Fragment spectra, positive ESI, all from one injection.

{"Spectrum": "S1", "PrecMz": 410.3479, "peak_mz": [57.0708,67.0549,71.0863,85.1019,89.0604,95.0496,105.0704,119.0862,133.0862,151.0963,177.1123,239.1488,243.2317,393.3218], "i": [32.8,5.8,26.5,21.6,100.0,5.6,10.6,7.0,44.0,5.7,12.3,26.0,5.9,26.3], "annotation": ["C4H9+","C5H7+","C5H11+","C6H13+","","C6H7O+","C8H9+","C9H11+","","C6H15O4+","","C10H23O6+","","C21H45O6+"]}
Annotation: Tentatively 2-[2-[2-[2-(2-undecoxyethoxy)ethoxy]ethoxy]ethoxy]ethanol, CCCCCCCCCCCOCCOCCOCCOCCOCCO or a related isomer (C21H44O6, [M+NH4]+). Estimated probability 0.55. Collision energy 27.5.
Candidates for C21H44O6 [M+NH4]+, with the chance of each: 2-[2-[2-[2-(2-undecoxyethoxy)ethoxy]ethoxy]ethoxy]ethanol, CCCCCCCCCCCOCCOCCOCCOCCOCCO 55% | CC(C)CCCCCCCCOCCOCCOCCOCCOCCO 6% | CCCCCCCC(C)CCOCCOCCOCCOCCOCCO 5% | CCC(C)CCCCCCCOCCOCCOCCOCCOCCO 5% | other 29%

{"Spectrum": "S2", "PrecMz": 409.2739, "peak_mz": [67.0551,81.0706,91.0549,93.0706,95.0499,95.0862,105.0704,119.0859,145.1014,147.1171,165.0913,175.1120,221.1538,409.2730], "i": [26.4,30.6,34.8,35.4,46.3,29.0,100.0,55.5,31.8,40.9,29.9,24.8,53.7,36.8], "annotation": ["C5H7+","C6H9+","C7H7+","C7H9+","C6H7O+","C7H11+","C8H9+","C9H11+","C11H13+","C11H15+","C10H13O2+","C12H15O+","C14H21O2+","C27H37O3+ (precursor)"]}
Annotation: C27H37O3+; most likely C27H36O3 as [M+H]+. No structure assigned. Estimated probability 0.80. Collision energy 27.5.
Candidates for C27H36O3 [M+H]+, with the chance of each: Apo-10'-violaxanthal, CC(C=CC=O)=CC=CC=C(C)C=CC=C(C)C=CC12OC1(C)CC(O)CC2(C)C 23% | CC(C=CC=O)=CC=CC=C(C)C=CC=C(C)C1C=C2C(C)(C)CC(O)CC2(C)O1 (in silico) 5% | CC(=O)CCCC(C)(C)C(=O)C=CC(C)=CC=CC(C)=CC=CC=C(C)C=CC=O 3% | other 69%

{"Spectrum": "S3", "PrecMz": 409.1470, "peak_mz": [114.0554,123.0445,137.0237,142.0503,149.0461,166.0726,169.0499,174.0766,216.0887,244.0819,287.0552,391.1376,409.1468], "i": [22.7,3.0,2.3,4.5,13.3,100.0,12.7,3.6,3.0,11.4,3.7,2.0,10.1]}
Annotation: Formula candidates: C16H21N6O7+ (score 0.75, explains 97%). If right, neutral C16H20N6O7, [M+H]+. Under C16H21N6O7+: fragment formulas: 244.0819 C10H14NO6+, 169.0499 C8H9O4+, 166.0726 C6H8N5O+, 149.0461 C6H5N4O+, 142.0503 C6H8NO3+, 114.0554 C5H8NO2+. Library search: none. Collision energy 27.5.

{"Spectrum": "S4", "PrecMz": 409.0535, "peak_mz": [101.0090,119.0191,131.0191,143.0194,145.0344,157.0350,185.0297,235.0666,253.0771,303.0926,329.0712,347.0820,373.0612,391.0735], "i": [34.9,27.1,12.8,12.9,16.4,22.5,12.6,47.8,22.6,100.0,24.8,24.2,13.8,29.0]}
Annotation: Formula candidates: C11H20N2NaO9P2+ (score 0.63, explains 70%). If right, neutral C11H20N2O9P2, [M+Na]+. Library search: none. Collision energy 27.5.

{"Spectrum": "S5", "PrecMz": 408.1870, "peak_mz": [70.0659,85.0289,88.0399,123.0443,149.0599,167.0705,175.1192,181.0861,193.0859,211.0968,229.1076,408.1920], "i": [2.0,2.9,2.7,3.4,2.6,100.0,3.2,2.3,3.5,16.2,11.0,4.5], "annotation": ["","","","","","C9H11O3+","","","","C11H15O4+","C11H17O5+",""]}
Annotation: Tentatively COc1cc(CC(O)CO)cc(OC)c1OC1OC(CO)C(O)C(O)C1O or a related isomer (C17H26O10, [M+NH4]+). Estimated probability 0.52. Collision energy 27.5.
Candidates for C17H26O10 [M+NH4]+, with the chance of each: COc1cc(CC(O)CO)cc(OC)c1OC1OC(CO)C(O)C(O)C1O 52% | Todatriol glucoside, COc1cc(CC(O)COC2OC(CO)C(O)C(O)C2O)cc(O)c1OC 10% | COc1cc(CC(O)COC2OC(CO)C(O)C(O)C2O)cc(OC)c1O 6% | other 32%

{"Spectrum": "S6", "PrecMz": 407.3675, "peak_mz": [67.0550,81.0705,93.0705,95.0861,107.0860,109.1016,113.0002,121.1015,123.1171,135.1171,141.0547,147.1169,203.1798,407.3658], "i": [35.0,55.9,30.5,71.7,35.8,48.3,30.6,35.6,34.9,30.6,83.5,30.0,33.6,100.0], "annotation": ["C5H7+","C6H9+","C7H9+","C7H11+","C8H11+","C8H13+","","C9H13+","C9H15+","C10H15+","","C11H15+","C15H23+","C30H47+ (precursor)"]}
Annotation: Ion formula C30H47+; adduct and structure open. Estimated probability 0.97. Collision energy 27.5.

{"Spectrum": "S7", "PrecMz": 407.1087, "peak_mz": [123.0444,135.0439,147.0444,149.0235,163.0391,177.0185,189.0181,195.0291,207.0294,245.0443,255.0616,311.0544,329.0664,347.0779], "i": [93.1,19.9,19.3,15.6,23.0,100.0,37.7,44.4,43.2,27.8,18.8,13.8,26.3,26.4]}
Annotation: Formula candidates: C18H19N2O9+ (score 0.83, explains 100%). If right, neutral C18H18N2O9, [M+H]+. Under C18H19N2O9+: fragments: 347.0779 C17H15O8+, 329.0664 C17H13O7+, 311.0544 C17H11O6+, 255.0616 C10H11N2O6+, 245.0443 C13H9O5+, 207.0294 C10H7O5+, 195.0291 C9H7O5+, 177.0185 C9H5O4+, 163.0391 C9H7O3+, 149.0235 C8H5O3+, 147.0444 C9H7O2+, 135.0439 C8H7O2+, 123.0444 C7H7O2+. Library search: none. Collision energy 27.5.

{"Spectrum": "S8", "PrecMz": 407.2557, "peak_mz": [57.0344,57.0708,67.0550,71.0864,81.0705,83.0862,85.1019,95.0862,113.0002,169.0262], "i": [5.3,7.7,3.3,5.1,3.9,2.0,2.5,5.4,98.0,100.0], "annotation": ["C3H5O+","C4H9+","","C5H11+","","","","C7H11+","CH6O4P+","C4H10O5P+"]}
Annotation: C20H40O6P+; most likely C20H39O6P as [M+H]+. No structure assigned. Estimated probability 0.81. Collision energy 27.5.
Candidates, with the chance of each: CCCCCCCCCCCCCCCC(=O)OCC1COP(=O)(OC)O1 as [M+H]+ (in silico) 16% | CCCCCCCCCCCCCCCC(=O)OCC(O)COP(=O)(O)OC as [M+H-H2O]+ 9% | other 75%

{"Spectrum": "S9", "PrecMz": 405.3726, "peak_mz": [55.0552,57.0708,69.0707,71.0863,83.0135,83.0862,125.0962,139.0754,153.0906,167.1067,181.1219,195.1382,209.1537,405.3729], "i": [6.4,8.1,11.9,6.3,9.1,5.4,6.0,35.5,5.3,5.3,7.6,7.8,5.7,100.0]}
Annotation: Small ions: 125.0962 C8H13O+, 83.0862 C6H11+. No formula scored well. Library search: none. Collision energy 27.5.

{"Spectrum": "S10", "PrecMz": 404.1707, "peak_mz": [55.0551,97.0650,100.1127,121.0655,123.0445,139.0391,161.0603,163.0396,167.0337,167.0706,189.0548,210.1484,219.1027,351.1228], "i": [7.0,5.6,16.3,8.1,18.6,100.0,8.1,15.4,7.8,6.1,6.0,5.9,15.7,9.7], "annotation": ["C4H7+","C6H9O+","","C8H9O+","C7H7O2+","C7H7O3+","C10H9O2+","C9H7O3+","C8H7O4+","C9H11O3+","C11H9O3+","C12H20NO2+","C13H15O3+","C21H19O5+"]}
Annotation: C21H26NO7+; most likely C21H22O7 as [M+NH4]+. No structure assigned. Estimated probability 0.86. Collision energy 27.5.

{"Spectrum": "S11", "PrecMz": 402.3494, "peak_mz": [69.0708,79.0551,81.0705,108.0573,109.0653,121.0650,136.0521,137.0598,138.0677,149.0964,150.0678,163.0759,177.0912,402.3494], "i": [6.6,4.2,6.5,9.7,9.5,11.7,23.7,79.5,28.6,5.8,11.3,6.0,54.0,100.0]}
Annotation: Small ions: 149.0964 C10H13O+, 121.0650 C8H9O+, 109.0653 C7H9O+, 81.0705 C6H9+. No formula scored well. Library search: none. Collision energy 27.5.

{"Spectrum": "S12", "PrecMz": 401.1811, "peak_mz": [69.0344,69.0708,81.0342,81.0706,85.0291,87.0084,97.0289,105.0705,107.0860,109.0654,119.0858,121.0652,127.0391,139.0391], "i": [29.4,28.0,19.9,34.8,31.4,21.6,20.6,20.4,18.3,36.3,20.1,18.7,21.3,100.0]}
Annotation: Small ions: 139.0391 C7H7O3+, 127.0391 C6H7O3+, 121.0652 C8H9O+, 119.0858 C9H11+, 109.0654 C7H9O+, 107.0860 C8H11+, 105.0705 C8H9+, 97.0289 C5H5O2+. No formula scored well. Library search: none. Collision energy 27.5.

{"Spectrum": "S13", "PrecMz": 401.1598, "peak_mz": [79.0549,97.0654,123.0443,139.0391,153.0187,153.0548,163.0392,167.0706,175.0755,217.0860,219.1014,249.0757,355.1178,383.1081], "i": [17.0,97.0,76.2,63.5,27.0,100.0,17.1,19.7,22.7,17.1,19.4,21.6,33.1,15.4], "annotation": ["C6H7+","C6H9O+","C7H7O2+","C7H7O3+","C7H5O4+","C8H9O3+","C9H7O3+","C9H11O3+","C11H11O2+","C13H13O3+","C13H15O3+","C13H13O5+","C20H19O6+",""]}
Annotation: C22H25O7+; most likely C22H24O7 as [M+H]+. No structure assigned. Estimated probability 0.80. Collision energy 27.5.

{"Spectrum": "S14", "PrecMz": 399.1651, "peak_mz": [57.0344,61.0292,69.0344,81.0342,85.0291,97.0289,103.0548,109.0289,127.0394,131.0494,148.0520,161.0605,163.0755,201.0917], "i": [7.8,2.6,9.1,7.0,25.0,8.2,50.7,4.0,8.6,100.0,12.4,4.7,45.8,3.1], "annotation": ["C3H5O+","","C4H5O+","C5H5O+","C4H5O2+","C5H5O2+","C8H7+","C6H5O2+","C6H7O3+","C9H7O+","C9H8O2+•","C10H9O2+","C10H11O2+",""]}
Annotation: Tentatively COc1cc(C=CCO)ccc1OC(CO)COC1OC(CO)C(O)C(O)C1O or a related isomer (C19H28O10, [M+H-H2O]+). Estimated probability 0.50. Collision energy 27.5.
Candidates for C19H28O10 [M+H-H2O]+, with the chance of each: COc1cc(C=CCO)ccc1OC(CO)COC1OC(CO)C(O)C(O)C1O 14% | COc1cc(C=CCOC(CO)COC2OC(CO)C(O)C(O)C2O)ccc1O 4% | other 82%

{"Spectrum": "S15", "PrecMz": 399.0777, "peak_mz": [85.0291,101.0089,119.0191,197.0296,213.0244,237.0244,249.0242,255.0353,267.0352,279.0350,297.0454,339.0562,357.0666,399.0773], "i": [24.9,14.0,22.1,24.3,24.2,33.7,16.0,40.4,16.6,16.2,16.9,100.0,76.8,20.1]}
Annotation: Precursor loses C2H2O to 357.0666, C2H4O2 to 339.0562, C5H8O4 to 267.0352, C6H10O5 to 237.0244. Formula candidates: C13H19O14+ (score 0.55, explains 75%). Under C13H19O14+: peaks explained: 357.0666 C11H17O13+, 339.0562 C11H15O12+, 297.0454 C9H13O11+, 279.0350 C9H11O10+, 267.0352 C8H11O10+, 255.0353 C7H11O10+, 249.0242 C8H9O9+, 237.0244 C7H9O9+, 213.0244 C5H9O9+, 197.0296 C5H9O8+, 85.0291 C4H5O2+. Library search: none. Collision energy 27.5.

{"Spectrum": "S16", "PrecMz": 398.1087, "peak_mz": [89.0392,117.0339,135.0443,145.0286,163.0392,236.0858], "i": [7.0,8.7,16.9,12.3,100.0,2.2], "annotation": ["C7H5+","C8H5O+","C8H7O2+","C9H5O2+","C9H7O3+",""]}
Annotation: Ion formula probably C17H20NO10+. Estimated probability 0.66. Collision energy 27.5.
Candidates for C17H16O10 [M+NH4]+, with the chance of each: CC(=O)Oc1ccc(C=CC(=O)OC(CC(=O)O)C(=O)O)cc1OC(C)=O 12% | other 88%

{"Spectrum": "S17", "PrecMz": 396.1655, "peak_mz": [154.0626,169.0735,179.0577,180.0655,181.0495,221.0324,222.0764,235.0477,253.0584,262.0718,310.0919,327.0950,328.1022,396.1640], "i": [11.0,20.6,24.9,30.0,7.4,7.0,6.8,8.0,22.7,6.7,18.1,100.0,38.0,12.7], "annotation": ["C8H10O3+•","C8H11NO3+•","C9H9NO3+•","C9H10NO3+","C9H9O4+","","C11H12NO4+","","C11H11NO6+•","C13H12NO5+","C14H16NO7+","C14H17NO8+•","C14H18NO8+","C19H26NO8+ (precursor)"]}
Annotation: C19H26NO8+; most likely C19H25NO8 as [M+H]+. No structure assigned. Estimated probability 0.78. Collision energy 27.5.

{"Spectrum": "S18", "PrecMz": 395.2908, "peak_mz": [71.0864,84.0450,85.0291,86.0607,102.0555,108.0812,130.0501,152.1435,156.1385,196.1700,200.1283,264.1594,351.2643,395.2906], "i": [3.9,6.4,10.1,7.2,6.7,4.1,49.7,4.3,10.2,4.5,100.0,3.3,18.3,16.7], "annotation": ["","C4H6NO+","C4H5O2+","C4H8NO+","C4H8NO2+","C7H10N+","C5H8NO3+","C10H18N+","C9H18NO+","C12H22NO+","C10H18NO3+","","C20H35N2O3+","C22H39N2O4+ (precursor)"]}
Annotation: C22H39N2O4+; most likely C22H38N2O4 as [M+H]+. No structure assigned. Estimated probability 0.71. Collision energy 27.5.

{"Spectrum": "S19", "PrecMz": 395.3676, "peak_mz": [67.0551,69.0708,71.0864,81.0706,91.0547,95.0862,105.0704,107.0862,131.0858,133.1015,145.1013,147.1171,159.1171,395.3675], "i": [22.6,34.7,20.9,55.5,24.4,42.2,31.7,20.1,20.2,31.6,60.1,23.1,43.6,100.0], "annotation": ["C5H7+","C5H9+","C5H11+","C6H9+","C7H7+","C7H11+","C8H9+","C8H11+","C10H11+","C10H13+","C11H13+","C11H15+","C12H15+","C29H47+ (precursor)"]}
Annotation: C29H47+; most likely C29H50O2 as [M+H-2H2O]+. No structure assigned. Estimated probability 0.86. Collision energy 27.5.

{"Spectrum": "S20", "PrecMz": 395.0975, "peak_mz": [89.0391,117.0338,134.0362,145.0285,149.0599,177.0548], "i": [14.3,35.0,3.3,63.1,10.3,100.0], "annotation": ["C7H5+","C8H5O+","","C9H5O2+","C9H9O2+","C10H9O3+"]}
Annotation: C18H19O10+; most likely C18H18O10 as [M+H]+. No structure assigned. Class: Cinnamic acids and derivatives. Estimated probability 0.70. Collision energy 27.5.

{"Spectrum": "S21", "PrecMz": 394.2953, "peak_mz": [70.0659,81.0705,87.0447,93.0704,95.0861,98.0606,107.0860,119.0858,121.0650,149.0233,193.0497,248.1646,264.1962,394.2969], "i": [5.3,5.3,6.0,6.2,4.0,8.3,4.1,4.0,6.5,7.0,7.3,5.4,4.1,100.0], "annotation": ["C4H8N+","C6H9+","C4H7O2+","C7H9+","C7H11+","C5H8NO+","C8H11+","C9H11+","C8H9O+","C8H5O3+","C10H9O4+","C15H22NO2+","C16H26NO2+","C23H40NO4+ (precursor)"]}
Annotation: Ion formula probably C23H40NO4+. Estimated probability 0.78. Collision energy 27.5.

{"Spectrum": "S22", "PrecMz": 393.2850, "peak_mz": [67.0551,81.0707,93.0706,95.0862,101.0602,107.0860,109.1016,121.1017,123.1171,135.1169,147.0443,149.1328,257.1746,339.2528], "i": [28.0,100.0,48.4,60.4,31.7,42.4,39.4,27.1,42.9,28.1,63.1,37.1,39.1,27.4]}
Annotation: Precursor loses 3 H2O to 339.2528. Small ions: 149.1328 C11H17+, 135.1169 C10H15+, 123.1171 C9H15+, 121.1017 C9H13+, 109.1016 C8H13+, 107.0860 C8H11+, 101.0602 C5H9O2+, 95.0862 C7H11+. No formula scored well. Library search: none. Collision energy 27.5.

{"Spectrum": "S23", "PrecMz": 393.2790, "peak_mz": [79.0550,81.0707,91.0549,93.0706,95.0498,95.0861,105.0705,107.0861,119.0860,131.0858,133.1015,145.1013,157.1015,159.1173], "i": [40.3,66.1,68.1,86.0,62.0,58.4,92.6,59.2,100.0,41.9,59.8,74.9,55.6,43.4], "annotation": ["C6H7+","C6H9+","C7H7+","C7H9+","C6H7O+","C7H11+","C8H9+","C8H11+","C9H11+","C10H11+","C10H13+","C11H13+","C12H13+","C12H15+"]}
Annotation: C27H37O2+; most likely C27H36O2 as [M+H]+. No structure assigned. Estimated probability 0.75. Collision energy 27.5.
Candidates for C27H36O2 [M+H]+, with the chance of each: 3-hydroxy-10'-apo-alpha-carotenal, CC(C=CC=O)=CC=CC=C(C)C=CC=C(C)C=CC1C(C)=CC(O)CC1(C)C 37% | other 63%

{"Spectrum": "S24", "PrecMz": 393.1519, "peak_mz": [147.0441,204.0879,216.0882,218.1038,225.0647,226.0721,230.1040,240.0881,246.0988,268.0831,300.1093,361.1253,375.1414,393.1523], "i": [3.7,7.1,100.0,5.2,11.3,3.6,8.9,57.1,7.3,4.7,53.7,5.9,4.1,23.8], "annotation": ["","","C10H10N5O+","C10H12N5O+","C11H7N5O+•","","C11H12N5O+","C12H10N5O+","C11H12N5O2+","C13H10N5O2+","C14H14N5O3+","C15H17N6O5+","C16H19N6O5+","C16H21N6O6+ (precursor)"]}
Annotation: Tentatively COC(=O)NC(C(=O)OC)C(O)Cc1c(C)nc2n(C)c3nc[nH]c3c(=O)n12 (C16H20N6O6, [M+H]+). Class: Carboxylic acids and derivatives. Estimated probability 0.66. Collision energy 27.5.
Candidates for C16H20N6O6 [M+H]+, with the chance of each: COC(=O)NC(C(=O)OC)C(O)Cc1c(C)nc2n(C)c3nc[nH]c3c(=O)n12 66% | COC(=O)NC(CC(O)c1c(C)nc2n(C)c3nc[nH]c3c(=O)n12)C(=O)OC (in silico) 3% | other 31%

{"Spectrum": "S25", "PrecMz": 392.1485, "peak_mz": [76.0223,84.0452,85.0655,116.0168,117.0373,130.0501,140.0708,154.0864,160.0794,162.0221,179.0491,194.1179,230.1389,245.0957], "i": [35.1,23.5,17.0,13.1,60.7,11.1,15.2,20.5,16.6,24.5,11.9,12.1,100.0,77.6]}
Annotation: Small ions: 154.0864 C8H12NO2+, 140.0708 C7H10NO2+, 130.0501 C5H8NO3+. Formula candidates: C15H26N3O7S+ (score 0.32, explains 77%). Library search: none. Collision energy 27.5.

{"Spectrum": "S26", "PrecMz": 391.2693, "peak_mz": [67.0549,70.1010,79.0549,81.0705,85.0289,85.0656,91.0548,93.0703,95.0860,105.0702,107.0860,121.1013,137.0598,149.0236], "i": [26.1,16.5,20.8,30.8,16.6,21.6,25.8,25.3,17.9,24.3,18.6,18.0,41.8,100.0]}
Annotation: Small ions: 121.1013 C9H13+, 107.0860 C8H11+, 105.0702 C8H9+, 95.0860 C7H11+, 93.0703 C7H9+, 91.0548 C7H7+, 85.0289 C4H5O2+, 81.0705 C6H9+, 79.0549 C6H7+. Commonly read as 91.0548 (benzyl or tropylium), though other structures fit. No formula scored well. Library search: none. Collision energy 27.5.

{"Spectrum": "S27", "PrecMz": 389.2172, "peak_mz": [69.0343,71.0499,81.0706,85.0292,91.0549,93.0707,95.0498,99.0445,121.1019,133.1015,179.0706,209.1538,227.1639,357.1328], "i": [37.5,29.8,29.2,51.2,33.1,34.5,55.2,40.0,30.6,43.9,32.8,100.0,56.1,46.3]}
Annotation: Precursor loses C6H10O5 to 227.1639, C6H12O6 to 209.1538. Small ions: 133.1015 C10H13+, 121.1019 C9H13+, 99.0445 C5H7O2+, 95.0498 C6H7O+. No formula scored well. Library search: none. Collision energy 27.5.

{"Spectrum": "S28", "PrecMz": 389.1231, "peak_mz": [65.0395,91.0549,149.0235,167.0341,239.0705,257.0804,293.0807,323.0915,335.0914,353.1021,371.1118], "i": [4.5,100.0,3.5,2.7,2.6,2.7,4.6,9.7,6.4,5.1,2.4], "annotation": ["C5H5+","C7H7+","","","","","C18H13O4+","C19H15O5+","C20H15O5+","C20H17O6+",""]}
Annotation: Tentatively trichocarpin, O=C(OCc1ccccc1)c1cc(O)ccc1OC1OC(CO)C(O)C(O)C1O or a related isomer (C20H22O9, [M+H-H2O]+). Estimated probability 0.69. Collision energy 27.5.

{"Spectrum": "S29", "PrecMz": 389.0980, "peak_mz": [61.0405,123.0444,139.0390,147.0443,151.0390,154.0498,166.0501,177.0184,189.0170,192.0290,237.0507,311.0553,318.0972,329.0663], "i": [4.3,100.0,11.1,7.0,3.8,3.7,11.7,5.9,5.3,3.5,8.7,6.0,4.2,5.9], "annotation": ["","C7H7O2+","C7H7O3+","C9H7O2+","","","C8H8NO3+","C9H5O4+","","","C10H9N2O5+","C17H11O6+","C16H16NO6+","C17H13O7+"]}
Annotation: Ion formula probably C18H17N2O8+. Estimated probability 0.83. Collision energy 27.5.
Candidates for C18H16N2O8 [M+H]+, with the chance of each: Dopaxanthin quinone, O=C(O)C1=CC(=CC=NC(CC2=CC(=O)C(=O)C=C2)C(=O)O)CC(C(=O)O)N1 14% | Betanidin, O=C(O)C1=NC(C(=O)O)CC(C=CN2c3cc(O)c(O)cc3CC2C(=O)O)=C1 13% | N,N'-bis[2-(3,4-dihydroxyphenyl)acetyl]oxamide, O=C(Cc1ccc(O)c(O)c1)NC(=O)C(=O)NC(=O)Cc1ccc(O)c(O)c1 4% | other 69%

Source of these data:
Organism listed for the study: Saraca dives
Acquired on: Q Exactive
Study: Reference metabolome of Saraca dives, several tissues, redundant spectra removed
